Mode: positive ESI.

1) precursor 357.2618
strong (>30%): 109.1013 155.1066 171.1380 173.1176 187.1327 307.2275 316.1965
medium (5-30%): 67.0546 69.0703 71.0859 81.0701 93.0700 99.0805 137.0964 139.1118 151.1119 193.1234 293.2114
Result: [M+Na]+ of C18H38O5; a weak lead is 2-[2-[2-(2-decoxyethoxy)ethoxy]ethoxy]ethanol, CCCCCCCCCCOCCOCCOCCOCCO or something close to it. Another ion of the same compound would help confirm this. Retention time: 11.7 min.
Peak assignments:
67.0546 C5H7+
69.0703 C5H9+
71.0859 C5H11+
81.0701 C6H9+
93.0700 C7H9+
99.0805 C6H11O+
109.1013 C8H13+
137.0964 C9H13O+
139.1118 C9H15O+
151.1119 C10H15O+
155.1066 C9H15O2+
171.1380 C10H19O2+
173.1176 C9H17O3+
187.1327 C10H19O3+

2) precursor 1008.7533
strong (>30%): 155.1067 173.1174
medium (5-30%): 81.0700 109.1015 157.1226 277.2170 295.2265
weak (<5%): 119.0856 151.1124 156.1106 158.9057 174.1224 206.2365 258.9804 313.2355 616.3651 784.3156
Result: Low-mass fragments fit 173.1174 C9H17O3+, 157.1226 C9H17O2+, 155.1067 C9H15O2+, 109.1015 C8H13+, 81.0700 C6H9+. Retention time: 9.8 min.

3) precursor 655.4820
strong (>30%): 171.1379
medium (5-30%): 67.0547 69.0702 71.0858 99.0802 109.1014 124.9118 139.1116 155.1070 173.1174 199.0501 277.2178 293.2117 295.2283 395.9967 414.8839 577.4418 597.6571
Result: Low-mass fragments fit 173.1174 C9H17O3+, 171.1379 C10H19O2+, 155.1070 C9H15O2+, 139.1116 C9H15O+, 109.1014 C8H13+, 99.0802 C6H11O+, 71.0858 C5H11+, 69.0702 C5H9+, 67.0547 C5H7+. Retention time: 11.0 min.

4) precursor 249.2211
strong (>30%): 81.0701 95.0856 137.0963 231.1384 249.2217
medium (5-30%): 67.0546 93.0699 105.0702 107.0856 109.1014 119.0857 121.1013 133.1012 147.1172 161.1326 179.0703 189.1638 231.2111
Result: The ion is C17H29O+. Retention time: 11.3 min.
Peak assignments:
67.0546 C5H7+
81.0701 C6H9+
93.0699 C7H9+
95.0856 C7H11+
105.0702 C8H9+
107.0856 C8H11+
109.1014 C8H13+
119.0857 C9H11+
121.1013 C9H13+
133.1012 C10H13+
137.0963 C9H13O+
147.1172 C11H15+
161.1326 C12H17+ (loss of C5H12O)
189.1638 C14H21+ (loss of C3H8O)
231.2111 C17H27+ (loss of H2O)
249.2217 precursor

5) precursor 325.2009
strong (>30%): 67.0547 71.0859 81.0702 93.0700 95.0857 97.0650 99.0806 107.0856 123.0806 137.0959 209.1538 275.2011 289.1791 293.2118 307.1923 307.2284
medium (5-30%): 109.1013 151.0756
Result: The ion is C18H29O5+. Retention time: 10.9 min.
Peak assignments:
67.0547 C5H7+
71.0859 C5H11+
81.0702 C6H9+
93.0700 C7H9+
95.0857 C7H11+
97.0650 C6H9O+
99.0806 C6H11O+
107.0856 C8H11+
109.1013 C8H13+
123.0806 C8H11O+
137.0959 C9H13O+
151.0756 C9H11O2+
209.1538 C13H21O2+
289.1791 C18H25O3+ (loss of 2 H2O)

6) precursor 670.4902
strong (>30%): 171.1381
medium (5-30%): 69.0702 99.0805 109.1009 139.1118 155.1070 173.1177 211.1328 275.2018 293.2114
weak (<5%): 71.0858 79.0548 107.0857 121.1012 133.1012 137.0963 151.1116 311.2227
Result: Candidate ion formulas, none certain: C37H68NO9+ (100% of fragment height). If C37H68NO9+: main product ions: 293.2114 C18H29O3+, 275.2018 C18H27O2+, 211.1328 C12H19O3+, 173.1177 C9H17O3+, 171.1381 C10H19O2+, 155.1070 C9H15O2+, 139.1118 C9H15O+, 109.1009 C8H13+, 99.0805 C6H11O+, 69.0702 C5H9+. Retention time: 11.0 min.

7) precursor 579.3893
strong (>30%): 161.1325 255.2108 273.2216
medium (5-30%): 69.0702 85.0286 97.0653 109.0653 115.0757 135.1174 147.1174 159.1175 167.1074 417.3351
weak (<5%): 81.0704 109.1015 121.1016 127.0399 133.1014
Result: Likely Timosaponin a1, CC1CCC2(OC1)OC1CC3C4CCC5CC(OC6OC(CO)C(O)C(O)C6O)CCC5(C)C4CCC3(C)C1C2C or a close isomer (C33H54O8, [M+H]+). Retention time: 9.7 min.
Peak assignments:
69.0702 C5H9+
85.0286 C4H5O2+
97.0653 C6H9O+
109.0653 C7H9O+
115.0757 C6H11O2+
135.1174 C10H15+
147.1174 C11H15+
159.1175 C12H15+
161.1325 C12H17+
167.1074 C10H15O2+
255.2108 C19H27+
273.2216 C19H29O+
417.3351 C27H45O3+
Candidates, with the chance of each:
Timosaponin a1, CC1CCC2(OC1)OC1CC3C4CCC5CC(OC6OC(CO)C(O)C(O)C6O)CCC5(C)C4CCC3(C)C1C2C as [M+H]+, p=0.25
Asparagoside B, CC(CCC1(O)OC2CC3C4CCC5CC(O)CCC5(C)C4CCC3(C)C2C1C)COC1OC(CO)C(O)C(O)C1O as [M+H-H2O]+, p=0.05
CC1CCC2(OC1)OC1CC3C4CCC5CC(OC(O)C(O)=C(O)C(O)CCO)CCC5(C)C4CCC3(C)C1C2C as [M+H]+, p=0.03
none of these, p=0.67

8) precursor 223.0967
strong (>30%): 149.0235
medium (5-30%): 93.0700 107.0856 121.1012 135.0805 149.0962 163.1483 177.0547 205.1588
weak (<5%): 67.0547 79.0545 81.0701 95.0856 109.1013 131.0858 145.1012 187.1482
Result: Tentatively Diethyl phthalate, CCOC(=O)c1ccccc1C(=O)OCC (C12H14O4, [M+H]+). Retention time: 10.6 min.
Peak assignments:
81.0701 C6H9+
93.0700 C7H9+
95.0856 C7H11+
107.0856 C8H11+
121.1012 C9H13+
135.0805 C9H11O+ (loss of C3H4O3)
149.0235 C8H5O3+ (loss of C4H10O)
149.0962 C10H13O+ (loss of C2H2O3)
177.0547 C10H9O3+ (loss of C2H6O)
Candidates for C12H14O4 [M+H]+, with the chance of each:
Diethyl phthalate, CCOC(=O)c1ccccc1C(=O)OCC, p=0.66
none of these, p=0.34

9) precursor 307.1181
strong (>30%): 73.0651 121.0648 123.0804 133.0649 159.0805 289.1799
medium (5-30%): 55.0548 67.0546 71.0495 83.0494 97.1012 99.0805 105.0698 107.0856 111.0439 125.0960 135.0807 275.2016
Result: Ion formula probably C16H19O6+. Retention time: 11.2 min.
Peak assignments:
55.0548 C4H7+
67.0546 C5H7+
71.0495 C4H7O+
73.0651 C4H9O+
83.0494 C5H7O+
97.1012 C7H13+
99.0805 C6H11O+
105.0698 C8H9+
107.0856 C8H11+
111.0439 C6H7O2+
121.0648 C8H9O+
123.0804 C8H11O+
125.0960 C8H13O+
133.0649 C9H9O+
135.0807 C9H11O+
159.0805 C11H11O+

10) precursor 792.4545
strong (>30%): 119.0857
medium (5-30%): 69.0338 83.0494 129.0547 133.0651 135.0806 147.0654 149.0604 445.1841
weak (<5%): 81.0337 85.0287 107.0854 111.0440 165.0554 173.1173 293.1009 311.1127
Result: Low-mass fragments fit 147.0654 C6H11O4+, 135.0806 C9H11O+, 129.0547 C6H9O3+, 119.0857 C9H11+, 83.0494 C5H7O+, 69.0338 C4H5O+. Retention time: 9.8 min.

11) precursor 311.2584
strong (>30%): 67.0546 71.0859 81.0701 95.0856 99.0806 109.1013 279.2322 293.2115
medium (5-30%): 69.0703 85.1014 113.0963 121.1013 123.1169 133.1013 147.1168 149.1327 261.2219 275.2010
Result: Tentatively the lipid FA 18:2;O methyl ester (C19H34O3, [M+H]+). Retention time: 11.9 min.
Peak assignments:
67.0546 C5H7+
69.0703 C5H9+
71.0859 C5H11+
81.0701 C6H9+
85.1014 C6H13+
95.0856 C7H11+
99.0806 C6H11O+
109.1013 C8H13+
113.0963 C7H13O+
121.1013 C9H13+
123.1169 C9H15+
133.1013 C10H13+
147.1168 C11H15+
149.1327 C11H17+
261.2219 C18H29O+ (loss of CH6O2)
279.2322 C18H31O2+ (loss of CH4O)

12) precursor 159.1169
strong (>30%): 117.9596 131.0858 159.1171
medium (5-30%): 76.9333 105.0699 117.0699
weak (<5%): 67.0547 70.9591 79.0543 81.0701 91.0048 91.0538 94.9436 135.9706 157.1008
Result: The ion is C12H15+. Retention time: 10.5 min.
Peak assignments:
67.0547 C5H7+ (loss of C7H8)
79.0543 C6H7+ (loss of C6H8)
81.0701 C6H9+ (loss of C6H6)
91.0538 C7H7+ (loss of C5H8)
105.0699 C8H9+ (loss of C4H6)
117.0699 C9H9+ (loss of C3H6)
131.0858 C10H11+ (loss of C2H4)
159.1171 precursor

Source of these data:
Source: Bacteroides thetaiotaomicron
Mass spectrometer: Q Exactive
Study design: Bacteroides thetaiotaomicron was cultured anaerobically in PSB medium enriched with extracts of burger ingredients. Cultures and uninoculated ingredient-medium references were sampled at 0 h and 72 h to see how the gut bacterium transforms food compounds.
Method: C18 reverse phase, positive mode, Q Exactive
Time: 0 h
Strain: VPI-5482
Extract: C18 SPE, methanol-water (1:1)
Treatment: Tomato extract
Medium: PSB
Dataset: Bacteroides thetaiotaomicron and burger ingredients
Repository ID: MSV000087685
